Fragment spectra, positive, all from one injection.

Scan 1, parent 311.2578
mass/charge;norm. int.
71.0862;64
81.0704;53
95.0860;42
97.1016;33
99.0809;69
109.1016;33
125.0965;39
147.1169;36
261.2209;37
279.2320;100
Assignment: Assigned ions: 279.2320 C18H31O2+, 99.0809 C6H11O+, 81.0704 C6H9+, 71.0862 C5H11+. Tentatively the lipid FA 18:2;O methyl ester (C19H34O3, [M+H]+). RT = 1096 s

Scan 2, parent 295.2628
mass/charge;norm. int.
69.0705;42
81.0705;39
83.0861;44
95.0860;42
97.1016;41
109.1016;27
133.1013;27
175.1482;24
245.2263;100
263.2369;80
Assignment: Fragment formulas: 263.2369 C18H31O+, 245.2263 C18H29+, 83.0861 C6H11+, 69.0705 C5H9+. Tentatively the lipid FA 18:1;O methyl ester (C19H36O3, [M+H-H2O]+). RT = 1097 s

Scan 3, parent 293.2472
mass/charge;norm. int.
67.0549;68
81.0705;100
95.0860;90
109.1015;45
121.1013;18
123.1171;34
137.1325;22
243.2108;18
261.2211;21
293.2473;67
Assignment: Main product ions: 95.0860 C7H11+, 81.0705 C6H9+, 67.0549 C5H7+. Tentatively the lipid FA 18:3 methyl ester (C19H32O2, [M+H]+). RT = 1097 s

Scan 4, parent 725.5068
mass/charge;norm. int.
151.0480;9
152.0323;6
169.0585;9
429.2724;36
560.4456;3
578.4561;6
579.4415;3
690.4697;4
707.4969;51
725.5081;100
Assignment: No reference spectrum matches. Tentative formulas, best first: C38H69N4O9+, score 0.21. RT = 1099 s

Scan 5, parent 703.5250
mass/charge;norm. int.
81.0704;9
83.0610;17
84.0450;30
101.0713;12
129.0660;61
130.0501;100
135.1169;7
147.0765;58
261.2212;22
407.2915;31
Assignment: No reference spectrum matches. No confident formula. By mass alone: 147.0765 C5H11N2O3+, 130.0501 C5H8NO3+, 129.0660 C5H9N2O2+. RT = 1102 s

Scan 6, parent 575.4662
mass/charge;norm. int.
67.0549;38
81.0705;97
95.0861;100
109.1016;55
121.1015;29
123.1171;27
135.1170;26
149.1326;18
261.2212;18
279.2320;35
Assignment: Main product ions: 109.1016 C8H13+, 95.0861 C7H11+, 81.0705 C6H9+. Best ion formula, uncertain: C36H63O5+. RT = 1104 s

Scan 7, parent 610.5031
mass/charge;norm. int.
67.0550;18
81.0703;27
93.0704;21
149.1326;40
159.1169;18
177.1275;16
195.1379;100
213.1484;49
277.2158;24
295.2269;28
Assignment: Fragments: 213.1484 C12H21O3+, 195.1379 C12H19O2+, 149.1326 C11H17+. Ion C36H68NO6+, likely [M+NH4]+ of C36H64O6; structure open. RT = 1108 s

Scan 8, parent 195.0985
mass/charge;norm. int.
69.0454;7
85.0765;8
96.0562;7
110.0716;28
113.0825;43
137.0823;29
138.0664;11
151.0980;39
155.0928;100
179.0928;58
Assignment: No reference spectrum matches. No confident formula. By mass alone: 151.0980 C7H11N4+, 137.0823 C6H9N4+, 113.0825 C4H9N4+. RT = 1114 s

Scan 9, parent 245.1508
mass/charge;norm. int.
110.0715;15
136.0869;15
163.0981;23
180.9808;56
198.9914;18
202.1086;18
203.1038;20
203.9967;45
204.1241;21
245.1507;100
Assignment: Ion formula C12H17N6+; adduct and structure open. This ion alone may not settle the call. RT = 1116 s

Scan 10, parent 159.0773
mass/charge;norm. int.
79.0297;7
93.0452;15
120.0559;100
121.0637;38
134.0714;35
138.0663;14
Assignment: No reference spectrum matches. No confident formula. By mass alone: 93.0452 C5H5N2+. RT = 1122 s

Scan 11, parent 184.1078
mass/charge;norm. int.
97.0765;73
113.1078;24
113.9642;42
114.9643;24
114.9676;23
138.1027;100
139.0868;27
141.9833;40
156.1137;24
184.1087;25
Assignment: Main product ions: 156.1137 C7H14N3O+, 139.0868 C7H11N2O+, 138.1027 C7H12N3+, 113.1078 C6H13N2+, 97.0765 C5H9N2+. Ion C8H14N3O2+, likely [M+H]+ of C8H13N3O2; structure open. RT = 1124 s

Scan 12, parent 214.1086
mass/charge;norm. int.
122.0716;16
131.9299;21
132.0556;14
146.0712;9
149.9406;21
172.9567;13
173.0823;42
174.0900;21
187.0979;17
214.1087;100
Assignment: Ion formula C11H12N5+; adduct and structure open. This scan alone may not settle the call. RT = 1124 s

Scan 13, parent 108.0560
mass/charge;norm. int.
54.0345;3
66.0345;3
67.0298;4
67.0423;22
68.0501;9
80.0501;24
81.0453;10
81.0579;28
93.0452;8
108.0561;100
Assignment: Fragment formulas: 81.0453 C4H5N2+, 68.0501 C4H6N+, 67.0298 C3H3N2+, 54.0345 C3H4N+. Ion C5H6N3+, likely [M+H]+ of C5H5N3; structure open. RT = 1125 s

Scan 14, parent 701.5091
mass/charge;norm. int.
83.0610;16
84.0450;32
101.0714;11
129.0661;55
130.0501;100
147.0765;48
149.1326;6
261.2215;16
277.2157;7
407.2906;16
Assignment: Fragment formulas: 147.0765 C5H11N2O3+, 130.0501 C5H8NO3+, 129.0661 C5H9N2O2+, 84.0450 C4H6NO+. Best ion formula, uncertain: C41H69N2O7+. RT = 1126 s

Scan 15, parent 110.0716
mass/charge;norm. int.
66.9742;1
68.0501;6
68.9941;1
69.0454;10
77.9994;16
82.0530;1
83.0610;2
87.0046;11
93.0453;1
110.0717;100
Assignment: Main product ions: 83.0610 C4H7N2+, 69.0454 C3H5N2+, 68.0501 C4H6N+. Best ion formula, uncertain: C5H8N3+. RT = 1141 s

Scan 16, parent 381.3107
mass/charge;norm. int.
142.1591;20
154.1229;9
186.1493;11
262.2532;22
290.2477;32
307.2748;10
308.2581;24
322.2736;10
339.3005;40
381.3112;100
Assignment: Fragments: 339.3005 C20H39N2O2+, 307.2748 C19H35N2O+, 290.2477 C19H32NO+, 262.2532 C18H32N+, 186.1493 C10H20NO2+, 142.1591 C9H20N+. Best ion formula, uncertain: C22H41N2O3+. RT = 1141 s

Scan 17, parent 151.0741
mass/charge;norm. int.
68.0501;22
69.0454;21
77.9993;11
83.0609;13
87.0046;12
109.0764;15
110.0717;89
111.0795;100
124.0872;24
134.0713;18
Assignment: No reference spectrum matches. No confident formula. By mass alone: 134.0713 C7H8N3+, 110.0717 C5H8N3+, 109.0764 C6H9N2+. Commonly read as 110.0717 (histidine immonium), though other structures fit. RT = 1146 s

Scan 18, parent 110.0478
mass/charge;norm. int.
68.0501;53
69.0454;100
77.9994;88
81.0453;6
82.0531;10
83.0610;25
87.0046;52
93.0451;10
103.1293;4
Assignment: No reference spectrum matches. No confident formula. Precursor loses CO to 82.0531. By mass alone: 93.0451 C5H5N2+, 69.0454 C3H5N2+, 68.0501 C4H6N+. RT = 1158 s

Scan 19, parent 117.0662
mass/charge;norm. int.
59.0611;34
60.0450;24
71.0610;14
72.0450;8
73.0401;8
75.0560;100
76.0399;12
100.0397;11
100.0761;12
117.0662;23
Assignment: Fragments: 75.0560 C2H7N2O+, 59.0611 C2H7N2+. Ion C4H9N2O2+, likely [M+H]+ of C4H8N2O2; structure open. RT = 1174 s.
Ranked candidates for C4H8N2O2 [M+H]+: N-acetyl-2-aminoacetamide, CC(=O)NC(=O)CN, p=11%; N-Acetylglycinamide, CC(=O)NCC(N)=O, p=9%; other, p=80%

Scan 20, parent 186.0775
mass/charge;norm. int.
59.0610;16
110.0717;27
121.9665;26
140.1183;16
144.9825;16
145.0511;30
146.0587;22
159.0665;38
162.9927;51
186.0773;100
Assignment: Best ion formula, uncertain: C9H8N5+. The call may need more than this one scan. RT = 1177 s

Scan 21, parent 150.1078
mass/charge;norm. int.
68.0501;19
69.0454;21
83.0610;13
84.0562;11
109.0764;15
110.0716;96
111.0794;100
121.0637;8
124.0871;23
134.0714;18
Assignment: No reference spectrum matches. No confident formula. RT = 1177 s

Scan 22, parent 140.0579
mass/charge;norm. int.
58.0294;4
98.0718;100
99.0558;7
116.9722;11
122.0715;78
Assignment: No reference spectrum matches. No confident formula. By mass alone: 99.0558 C4H7N2O+. RT = 1181 s

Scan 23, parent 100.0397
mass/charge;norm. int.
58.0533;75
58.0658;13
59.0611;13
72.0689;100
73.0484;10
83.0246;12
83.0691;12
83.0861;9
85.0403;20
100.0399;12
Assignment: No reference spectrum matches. No confident formula. RT = 1184 s

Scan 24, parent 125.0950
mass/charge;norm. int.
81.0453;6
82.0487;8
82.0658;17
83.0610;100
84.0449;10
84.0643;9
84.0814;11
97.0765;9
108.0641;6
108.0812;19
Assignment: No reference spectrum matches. No confident formula. By mass alone: 84.0814 C5H10N+, 83.0610 C4H7N2+, 82.0658 C5H8N+. RT = 1192 s

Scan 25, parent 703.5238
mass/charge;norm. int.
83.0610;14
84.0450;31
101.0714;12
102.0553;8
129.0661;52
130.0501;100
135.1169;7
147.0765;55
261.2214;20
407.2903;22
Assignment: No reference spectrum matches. No confident formula. By mass alone: 147.0765 C5H11N2O3+, 130.0501 C5H8NO3+, 129.0661 C5H9N2O2+. RT = 1192 s

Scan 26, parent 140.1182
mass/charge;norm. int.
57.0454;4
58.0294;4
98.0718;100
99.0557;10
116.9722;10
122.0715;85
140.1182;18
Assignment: Peaks explained: 98.0718 C4H8N3+, 57.0454 C2H5N2+. Ion formula C7H14N3+; adduct and structure open. RT = 1196 s

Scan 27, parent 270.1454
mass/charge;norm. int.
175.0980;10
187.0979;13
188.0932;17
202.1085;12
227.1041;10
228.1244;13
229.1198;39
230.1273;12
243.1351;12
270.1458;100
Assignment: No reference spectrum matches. No confident formula. Precursor loses HCN to 243.1351. RT = 1205 s

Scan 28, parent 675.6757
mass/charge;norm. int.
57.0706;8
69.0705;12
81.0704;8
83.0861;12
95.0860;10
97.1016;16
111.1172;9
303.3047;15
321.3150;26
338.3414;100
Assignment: Peaks explained: 303.3047 C22H39+, 97.1016 C7H13+. Best ion formula, uncertain: C44H87N2O2+. RT = 1208 s

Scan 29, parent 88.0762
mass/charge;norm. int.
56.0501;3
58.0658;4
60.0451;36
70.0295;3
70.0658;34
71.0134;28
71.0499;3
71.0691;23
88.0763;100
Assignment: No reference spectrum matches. No confident formula. Precursor loses H2O to 70.0658, C2H4 to 60.0451, CH2O to 58.0658. By mass alone: 70.0658 C4H8N+, 60.0451 C2H6NO+, 58.0658 C3H8N+. Commonly read as 70.0658 (proline immonium), though other structures fit. RT = 1231 s

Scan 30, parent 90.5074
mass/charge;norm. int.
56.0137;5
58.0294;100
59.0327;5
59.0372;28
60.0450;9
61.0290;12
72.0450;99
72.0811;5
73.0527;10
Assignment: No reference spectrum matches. No confident formula. RT = 1242 s

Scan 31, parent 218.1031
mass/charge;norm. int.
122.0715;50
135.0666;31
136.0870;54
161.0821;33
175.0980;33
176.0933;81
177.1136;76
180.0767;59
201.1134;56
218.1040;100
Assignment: Best ion formula, uncertain: C10H12N5O+. This ion alone may not settle the call. RT = 1244 s

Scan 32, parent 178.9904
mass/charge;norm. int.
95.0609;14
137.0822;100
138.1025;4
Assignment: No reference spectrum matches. No confident formula. RT = 1248 s

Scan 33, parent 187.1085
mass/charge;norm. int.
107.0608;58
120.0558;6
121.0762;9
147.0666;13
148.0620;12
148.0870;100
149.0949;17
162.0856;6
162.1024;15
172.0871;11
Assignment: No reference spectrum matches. No confident formula. By mass alone: 148.0870 C8H10N3+, 121.0762 C7H9N2+. RT = 1252 s

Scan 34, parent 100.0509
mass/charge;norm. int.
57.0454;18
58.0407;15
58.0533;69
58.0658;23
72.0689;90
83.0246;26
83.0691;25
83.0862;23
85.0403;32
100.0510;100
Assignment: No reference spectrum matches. No confident formula. Precursor loses NH3 to 83.0246, C2H2O to 58.0407, HNCO to 57.0454. By mass alone: 85.0403 C3H5N2O+, 83.0246 C3H3N2O+, 57.0454 C2H5N2+. RT = 1254 s

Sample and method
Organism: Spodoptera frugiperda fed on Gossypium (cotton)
Mass spectrometer: Q Exactive
Preparation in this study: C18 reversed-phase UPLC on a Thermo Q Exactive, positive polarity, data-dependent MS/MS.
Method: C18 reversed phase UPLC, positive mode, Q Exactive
Material: larval faeces
Data set: Massive Cotton pos gutcontent faeces
